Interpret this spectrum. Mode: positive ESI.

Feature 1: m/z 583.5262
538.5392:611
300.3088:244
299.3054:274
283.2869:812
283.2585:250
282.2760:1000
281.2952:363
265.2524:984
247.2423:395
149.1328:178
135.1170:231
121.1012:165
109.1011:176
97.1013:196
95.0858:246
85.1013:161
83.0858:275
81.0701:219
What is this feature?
C36H71O5+; most likely C36H70O5 as [M+H]+. No structure assigned. A better scan would help confirm this. (p = 0.71). It comes off at 7.1 min.
Possible structures for C36H70O5 [M+H]+ (probability): 12-(12-hydroxyoctadecanoyloxy)octadecanoic acid, CCCCCCC(O)CCCCCCCCCCC(=O)OC(CCCCCC)CCCCCCCCCCC(=O)O: 0.10; 12-(7-hydroxyoctadecanoyloxy)octadecanoic acid, CCCCCCCCCCCC(O)CCCCCC(=O)OC(CCCCCC)CCCCCCCCCCC(=O)O: 0.03; something else: 0.87
Peaks: 81.0701: C6H9+; 83.0858: C6H11+; 85.1013: C6H13+; 95.0858: C7H11+; 97.1013: C7H13+; 109.1011: C8H13+; 121.1012: C9H13+; 135.1170: C10H15+; 149.1328: C11H17+; 247.2423: C18H31+; 265.2524: C18H33O+

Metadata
Sample origin: Amycolatopsis
Mass spectrometer: Q-Exactive
Preparation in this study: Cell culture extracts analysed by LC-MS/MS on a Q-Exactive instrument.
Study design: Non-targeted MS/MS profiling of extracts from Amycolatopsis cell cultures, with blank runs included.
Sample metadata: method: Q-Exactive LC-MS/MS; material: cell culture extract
Dataset: Amycolatopsis Extracts
Tags: Amycolatopsis, LC-MS/MS, extracts
Repository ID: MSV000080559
